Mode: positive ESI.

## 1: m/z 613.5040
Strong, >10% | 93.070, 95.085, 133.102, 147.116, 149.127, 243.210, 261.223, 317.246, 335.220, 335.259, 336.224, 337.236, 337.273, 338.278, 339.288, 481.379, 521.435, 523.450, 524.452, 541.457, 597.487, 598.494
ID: By mass alone: 133.102 C10H13+, 95.085 C7H11+, 93.070 C7H9+. No formula scored well. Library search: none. Retention 480 s.

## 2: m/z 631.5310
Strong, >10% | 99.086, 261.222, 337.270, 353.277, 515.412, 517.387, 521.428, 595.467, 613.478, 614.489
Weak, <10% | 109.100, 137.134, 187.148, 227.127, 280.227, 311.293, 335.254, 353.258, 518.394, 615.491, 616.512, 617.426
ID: Tentative composition C40H71O5+. Retention 478 s.

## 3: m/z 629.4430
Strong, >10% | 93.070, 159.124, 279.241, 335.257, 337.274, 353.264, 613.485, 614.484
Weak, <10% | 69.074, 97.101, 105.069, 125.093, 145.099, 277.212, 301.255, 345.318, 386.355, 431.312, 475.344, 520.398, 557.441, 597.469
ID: By mass alone: 159.124 C6H15N4O+, 105.069 C8H9+, 97.101 C7H13+, 93.070 C7H9+. No formula scored well. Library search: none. Retention 480 s.

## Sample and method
Species: Lecanicillium psalliotae
Mass spectrometer: Xevo TQ MS
This injection: medium: oats; strain: H35
Study: L psaliote H35 pure compared on three substrates
MassIVE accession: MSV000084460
